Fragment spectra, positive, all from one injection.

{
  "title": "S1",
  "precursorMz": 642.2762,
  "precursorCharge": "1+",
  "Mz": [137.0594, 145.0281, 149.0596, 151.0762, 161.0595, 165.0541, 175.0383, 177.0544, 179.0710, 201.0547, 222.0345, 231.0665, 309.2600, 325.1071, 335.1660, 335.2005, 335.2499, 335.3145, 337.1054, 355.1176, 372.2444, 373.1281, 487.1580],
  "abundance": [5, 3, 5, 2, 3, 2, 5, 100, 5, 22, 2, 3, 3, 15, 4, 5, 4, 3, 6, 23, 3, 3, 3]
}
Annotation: C30H44NO14+; most likely C30H40O14 as [M+NH4]+. No structure assigned. This scan alone may not settle the call. It comes off at 4.6 min.
Assigned peaks: 137.0594 C8H9O2+; 149.0596 C9H9O2+; 175.0383 C10H7O3+; 177.0544 C10H9O3+; 179.0710 C10H11O3+; 201.0547 C12H9O3+; 325.1071 C19H17O5+; 335.1660 C22H23O3+; 335.2005 C23H27O2+

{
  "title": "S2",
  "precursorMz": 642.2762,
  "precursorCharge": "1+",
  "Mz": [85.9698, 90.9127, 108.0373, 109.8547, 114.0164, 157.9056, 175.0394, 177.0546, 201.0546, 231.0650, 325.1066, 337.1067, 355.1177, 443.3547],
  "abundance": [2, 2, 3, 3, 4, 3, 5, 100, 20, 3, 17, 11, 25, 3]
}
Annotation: C30H44NO14+; most likely C30H40O14 as [M+NH4]+. No structure assigned. This scan alone may not settle the call. It comes off at 4.7 min.
Assigned peaks: 175.0394 C10H7O3+; 177.0546 C10H9O3+; 201.0546 C12H9O3+; 325.1066 C19H17O5+; 337.1067 C20H17O5+

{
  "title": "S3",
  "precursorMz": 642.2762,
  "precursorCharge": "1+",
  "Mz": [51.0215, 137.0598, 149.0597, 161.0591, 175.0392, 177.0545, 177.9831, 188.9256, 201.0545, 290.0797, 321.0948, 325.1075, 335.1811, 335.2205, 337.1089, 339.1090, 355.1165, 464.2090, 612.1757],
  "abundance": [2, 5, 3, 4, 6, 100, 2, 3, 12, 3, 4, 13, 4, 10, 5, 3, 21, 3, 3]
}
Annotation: C30H44NO14+; most likely C30H40O14 as [M+NH4]+. No structure assigned. This scan alone may not settle the call. It comes off at 4.7 min.
Assigned peaks: 137.0598 C8H9O2+; 175.0392 C10H7O3+; 177.0545 C10H9O3+; 201.0545 C12H9O3+; 325.1075 C19H17O5+; 335.1811 C26H23+; 335.2205 C20H31O4+; 337.1089 C20H17O5+

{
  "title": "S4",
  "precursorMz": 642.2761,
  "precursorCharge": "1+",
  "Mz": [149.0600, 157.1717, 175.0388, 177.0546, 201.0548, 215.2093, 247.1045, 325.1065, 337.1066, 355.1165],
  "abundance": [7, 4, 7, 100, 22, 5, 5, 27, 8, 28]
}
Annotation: C30H44NO14+; most likely C30H40O14 as [M+NH4]+. No structure assigned. This scan alone may not settle the call. It comes off at 4.7 min.
Assigned peaks: 149.0600 C9H9O2+; 175.0388 C10H7O3+; 177.0546 C10H9O3+; 201.0548 C12H9O3+; 325.1065 C19H17O5+; 337.1066 C20H17O5+

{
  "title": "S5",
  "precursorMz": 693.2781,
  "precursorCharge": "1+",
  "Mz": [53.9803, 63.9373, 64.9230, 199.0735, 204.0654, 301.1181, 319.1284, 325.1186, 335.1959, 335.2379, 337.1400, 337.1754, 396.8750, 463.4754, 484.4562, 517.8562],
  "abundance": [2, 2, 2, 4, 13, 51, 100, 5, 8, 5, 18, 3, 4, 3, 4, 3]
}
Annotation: C35H41N4O11+; most likely C35H40N4O11 as [M+H]+. No structure assigned. Class: Tetrapyrroles and derivatives. It comes off at 4.7 min.
Assigned peaks: 204.0654 C11H10NO3+; 301.1181 C16H17N2O4+; 319.1284 C16H19N2O5+; 325.1186 C18H17N2O4+; 335.1959 C18H27N2O4+; 335.2379 C24H31O+; 337.1400 C16H21N2O6+
Ranked candidates for C35H40N4O11 [M+H]+: COC(=O)C1C(=O)c2c([nH]c(Cc3[nH]c(C=O)c(C)c3CCO)c2C)C1c1[nH]c(C=C2NC(=O)C(C(O)CO)=C2CO)c(C)c1CCC(=O)O (in silico) 11%; something else 89%

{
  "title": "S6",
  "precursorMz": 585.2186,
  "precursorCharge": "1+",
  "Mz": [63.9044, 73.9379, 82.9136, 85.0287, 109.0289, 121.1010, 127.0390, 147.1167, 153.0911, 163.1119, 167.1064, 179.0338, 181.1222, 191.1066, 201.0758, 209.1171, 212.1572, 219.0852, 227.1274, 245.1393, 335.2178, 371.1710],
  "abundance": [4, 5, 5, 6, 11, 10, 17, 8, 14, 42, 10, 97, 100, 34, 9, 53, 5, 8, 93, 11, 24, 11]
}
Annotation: Candidate ion formulas, none certain: C27H37O14+ (89% of fragment height). The first would be C27H36O14 as [M+H]+. Assuming C27H37O14+: assigned ions: 371.1710 C18H27O8+, 245.1393 C12H21O5+, 227.1274 C12H19O4+, 209.1171 C12H17O3+, 201.0758 C9H13O5+, 191.1066 C12H15O2+, 181.1222 C11H17O2+, 179.0338 C9H7O4+, 167.1064 C10H15O2+, 163.1119 C11H15O+, 153.0911 C9H13O2+, 147.1167 C11H15+, 127.0390 C6H7O3+, 121.1010 C9H13+, 109.0289 C6H5O2+, 85.0287 C4H5O2+. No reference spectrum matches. It comes off at 4.8 min.

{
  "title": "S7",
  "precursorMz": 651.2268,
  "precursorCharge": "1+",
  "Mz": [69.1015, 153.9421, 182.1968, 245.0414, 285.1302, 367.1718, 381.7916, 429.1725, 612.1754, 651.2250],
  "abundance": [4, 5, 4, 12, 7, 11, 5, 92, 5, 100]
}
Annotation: Candidate ion formulas, none certain: C29H40NaO15+ (64% of fragment height). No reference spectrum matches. It comes off at 4.8 min.

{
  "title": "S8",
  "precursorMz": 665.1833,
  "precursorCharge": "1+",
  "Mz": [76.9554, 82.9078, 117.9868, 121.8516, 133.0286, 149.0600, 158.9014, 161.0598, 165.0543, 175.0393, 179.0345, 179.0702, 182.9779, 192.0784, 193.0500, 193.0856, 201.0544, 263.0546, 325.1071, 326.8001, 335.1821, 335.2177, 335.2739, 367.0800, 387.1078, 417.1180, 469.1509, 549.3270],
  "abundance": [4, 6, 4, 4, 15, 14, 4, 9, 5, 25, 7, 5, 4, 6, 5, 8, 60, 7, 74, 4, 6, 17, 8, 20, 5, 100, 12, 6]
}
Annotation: Candidate ion formulas, none certain: C29H33N2O16+ (90% of fragment height). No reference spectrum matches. It comes off at 4.9 min.

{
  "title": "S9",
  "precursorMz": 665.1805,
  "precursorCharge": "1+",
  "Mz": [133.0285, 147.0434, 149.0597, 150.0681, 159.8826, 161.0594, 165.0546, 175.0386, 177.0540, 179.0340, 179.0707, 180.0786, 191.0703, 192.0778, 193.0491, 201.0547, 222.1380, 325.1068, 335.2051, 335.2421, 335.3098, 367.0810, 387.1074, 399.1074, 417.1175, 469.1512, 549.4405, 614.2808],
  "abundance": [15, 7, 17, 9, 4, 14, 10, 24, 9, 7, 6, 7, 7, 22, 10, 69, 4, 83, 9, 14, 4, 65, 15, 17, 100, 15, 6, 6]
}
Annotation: Candidate ion formulas, none certain: C41H29O9+ (93% of fragment height); C22H38N2O19P+ (100% of fragment height). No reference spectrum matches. It comes off at 4.9 min.

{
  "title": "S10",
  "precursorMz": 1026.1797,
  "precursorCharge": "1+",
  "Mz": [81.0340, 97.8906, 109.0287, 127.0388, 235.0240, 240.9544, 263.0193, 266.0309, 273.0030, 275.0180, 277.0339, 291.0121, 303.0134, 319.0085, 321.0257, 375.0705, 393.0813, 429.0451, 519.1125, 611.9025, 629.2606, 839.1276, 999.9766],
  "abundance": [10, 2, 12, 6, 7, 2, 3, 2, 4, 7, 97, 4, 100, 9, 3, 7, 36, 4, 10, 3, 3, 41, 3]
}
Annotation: Best ion formula, uncertain: C45H40NO27+. Class: Tannins. It comes off at 5.2 min.
Assigned peaks: 81.0340 C5H5O+; 109.0287 C6H5O2+; 127.0388 C6H7O3+; 235.0240 C11H7O6+; 275.0180 C13H7O7+; 277.0339 C13H9O7+; 375.0705 C18H15O9+; 393.0813 C18H17O10+; 519.1125 C24H23O13+; 839.1276 C38H31O22+

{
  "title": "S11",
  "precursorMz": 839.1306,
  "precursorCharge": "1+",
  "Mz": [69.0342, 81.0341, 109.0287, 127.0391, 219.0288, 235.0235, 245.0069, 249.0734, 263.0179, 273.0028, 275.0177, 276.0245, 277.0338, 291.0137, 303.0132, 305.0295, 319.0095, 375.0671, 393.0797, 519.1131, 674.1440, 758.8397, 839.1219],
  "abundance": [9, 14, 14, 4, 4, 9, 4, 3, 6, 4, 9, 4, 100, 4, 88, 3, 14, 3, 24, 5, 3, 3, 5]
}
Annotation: C38H31O22+; most likely C38H30O22 as [M+H]+. No structure assigned. Class: Tannins. It comes off at 5.2 min.
Assigned peaks: 69.0342 C4H5O+; 81.0341 C5H5O+; 109.0287 C6H5O2+; 127.0391 C6H7O3+; 235.0235 C11H7O6+; 263.0179 C12H7O7+; 275.0177 C13H7O7+; 277.0338 C13H9O7+; 519.1131 C24H23O13+; 839.1219 precursor

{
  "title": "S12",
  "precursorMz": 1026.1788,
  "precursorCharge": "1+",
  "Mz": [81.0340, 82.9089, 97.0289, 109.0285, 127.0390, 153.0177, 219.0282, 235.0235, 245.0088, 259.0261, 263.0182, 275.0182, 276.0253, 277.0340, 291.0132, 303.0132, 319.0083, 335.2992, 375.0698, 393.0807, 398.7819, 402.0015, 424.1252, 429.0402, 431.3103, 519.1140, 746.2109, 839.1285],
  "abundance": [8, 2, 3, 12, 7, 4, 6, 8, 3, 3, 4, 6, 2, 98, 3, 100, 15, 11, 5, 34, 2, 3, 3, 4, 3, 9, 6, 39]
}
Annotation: Best ion formula, uncertain: C45H40NO27+. Class: Tannins. It comes off at 5.2 min.
Assigned peaks: 81.0340 C5H5O+; 109.0285 C6H5O2+; 127.0390 C6H7O3+; 219.0282 C11H7O5+; 235.0235 C11H7O6+; 275.0182 C13H7O7+; 277.0340 C13H9O7+; 375.0698 C18H15O9+; 393.0807 C18H17O10+; 519.1140 C24H23O13+; 746.2109 C38H36NO15+; 839.1285 C38H31O22+

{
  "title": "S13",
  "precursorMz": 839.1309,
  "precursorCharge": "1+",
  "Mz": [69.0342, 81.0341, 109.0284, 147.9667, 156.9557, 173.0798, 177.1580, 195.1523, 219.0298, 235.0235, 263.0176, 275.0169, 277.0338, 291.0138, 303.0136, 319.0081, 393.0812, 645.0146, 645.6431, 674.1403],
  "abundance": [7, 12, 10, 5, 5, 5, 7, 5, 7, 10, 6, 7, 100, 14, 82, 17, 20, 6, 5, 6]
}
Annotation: C38H31O22+; most likely C38H30O22 as [M+H]+. No structure assigned. Class: Tannins. It comes off at 5.2 min.
Assigned peaks: 69.0342 C4H5O+; 81.0341 C5H5O+; 109.0284 C6H5O2+; 219.0298 C11H7O5+; 235.0235 C11H7O6+; 263.0176 C12H7O7+; 277.0338 C13H9O7+; 291.0138 C13H7O8+; 393.0812 C18H17O10+

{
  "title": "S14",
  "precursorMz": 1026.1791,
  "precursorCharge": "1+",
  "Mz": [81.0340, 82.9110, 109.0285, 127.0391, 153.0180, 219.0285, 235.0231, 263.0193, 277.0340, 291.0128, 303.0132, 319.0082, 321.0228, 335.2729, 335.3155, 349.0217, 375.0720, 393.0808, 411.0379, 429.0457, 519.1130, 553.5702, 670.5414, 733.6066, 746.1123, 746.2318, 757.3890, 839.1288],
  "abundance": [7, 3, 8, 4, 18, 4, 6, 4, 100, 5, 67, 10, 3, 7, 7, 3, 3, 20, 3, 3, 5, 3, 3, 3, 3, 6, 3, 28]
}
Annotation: Best ion formula, uncertain: C45H40NO27+. Class: Tannins. It comes off at 5.2 min.
Assigned peaks: 81.0340 C5H5O+; 109.0285 C6H5O2+; 153.0180 C7H5O4+; 235.0231 C11H7O6+; 277.0340 C13H9O7+; 291.0128 C13H7O8+; 393.0808 C18H17O10+; 519.1130 C24H23O13+; 839.1288 C38H31O22+

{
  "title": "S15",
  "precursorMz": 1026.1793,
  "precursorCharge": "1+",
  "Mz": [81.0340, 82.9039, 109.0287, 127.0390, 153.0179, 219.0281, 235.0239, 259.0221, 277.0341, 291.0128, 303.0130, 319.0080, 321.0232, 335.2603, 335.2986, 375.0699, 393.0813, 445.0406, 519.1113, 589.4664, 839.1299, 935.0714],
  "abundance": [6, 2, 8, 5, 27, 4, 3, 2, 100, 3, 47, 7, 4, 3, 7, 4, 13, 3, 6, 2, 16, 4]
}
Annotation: Best ion formula, uncertain: C45H40NO27+. It comes off at 5.2 min.
Assigned peaks: 81.0340 C5H5O+; 109.0287 C6H5O2+; 127.0390 C6H7O3+; 153.0179 C7H5O4+; 277.0341 C13H9O7+; 321.0232 C14H9O9+; 393.0813 C18H17O10+; 839.1299 C38H31O22+

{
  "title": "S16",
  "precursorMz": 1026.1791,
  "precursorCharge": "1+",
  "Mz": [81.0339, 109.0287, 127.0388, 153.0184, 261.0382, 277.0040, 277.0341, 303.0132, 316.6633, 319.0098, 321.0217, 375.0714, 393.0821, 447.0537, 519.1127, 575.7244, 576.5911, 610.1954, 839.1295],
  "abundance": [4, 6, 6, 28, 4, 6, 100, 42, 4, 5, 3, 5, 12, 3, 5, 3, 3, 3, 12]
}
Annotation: Best ion formula, uncertain: C45H40NO27+. It comes off at 5.2 min.
Assigned peaks: 81.0339 C5H5O+; 109.0287 C6H5O2+; 127.0388 C6H7O3+; 153.0184 C7H5O4+; 277.0040 C5H9O13+; 277.0341 C13H9O7+; 375.0714 C18H15O9+; 393.0821 C18H17O10+; 519.1127 C24H23O13+; 839.1295 C38H31O22+

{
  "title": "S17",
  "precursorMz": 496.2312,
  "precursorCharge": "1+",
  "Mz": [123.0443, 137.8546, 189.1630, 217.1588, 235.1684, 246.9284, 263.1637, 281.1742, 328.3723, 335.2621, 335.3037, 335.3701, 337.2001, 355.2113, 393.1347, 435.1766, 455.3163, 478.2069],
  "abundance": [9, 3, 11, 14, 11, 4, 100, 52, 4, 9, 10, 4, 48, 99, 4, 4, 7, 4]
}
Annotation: Precursor loses C2H8NO4P to 355.2113. Fragments with one fitting formula: 123.0443 C7H7O2+. Candidate ion formulas, none certain: C21H39NO10P+ (77% of fragment height); C26H35NNaO7+ (78% of fragment height); C28H34NO7+ (75% of fragment height). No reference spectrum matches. It comes off at 5.3 min.

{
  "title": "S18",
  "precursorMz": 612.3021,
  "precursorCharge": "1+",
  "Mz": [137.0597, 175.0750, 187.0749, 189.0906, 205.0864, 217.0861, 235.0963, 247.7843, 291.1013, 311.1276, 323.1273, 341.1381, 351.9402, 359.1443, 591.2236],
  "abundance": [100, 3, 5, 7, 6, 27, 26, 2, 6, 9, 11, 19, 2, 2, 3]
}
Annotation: C30H46NO12+; most likely C30H42O12 as [M+NH4]+. No structure assigned. Class: Lignan glycosides. It comes off at 5.8 min.
Assigned peaks: 137.0597 C8H9O2+; 187.0749 C12H11O2+; 189.0906 C12H13O2+; 205.0864 C12H13O3+; 217.0861 C13H13O3+; 235.0963 C13H15O4+; 291.1013 C19H15O3+; 311.1276 C19H19O4+; 323.1273 C20H19O4+

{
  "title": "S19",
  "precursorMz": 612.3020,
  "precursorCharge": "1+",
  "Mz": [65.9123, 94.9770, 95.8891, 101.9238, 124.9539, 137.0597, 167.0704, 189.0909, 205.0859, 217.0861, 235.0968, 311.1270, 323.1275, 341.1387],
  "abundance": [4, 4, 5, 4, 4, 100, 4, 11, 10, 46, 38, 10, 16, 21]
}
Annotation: C30H46NO12+; most likely C30H42O12 as [M+NH4]+. No structure assigned. Class: Lignan glycosides. It comes off at 5.8 min.
Assigned peaks: 137.0597 C8H9O2+; 167.0704 C9H11O3+; 189.0909 C12H13O2+; 205.0859 C12H13O3+; 217.0861 C13H13O3+; 235.0968 C13H15O4+; 311.1270 C19H19O4+; 323.1275 C20H19O4+

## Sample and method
Species: Ricinus communis
Mass spectrometer: Orbitrap Fusion
Run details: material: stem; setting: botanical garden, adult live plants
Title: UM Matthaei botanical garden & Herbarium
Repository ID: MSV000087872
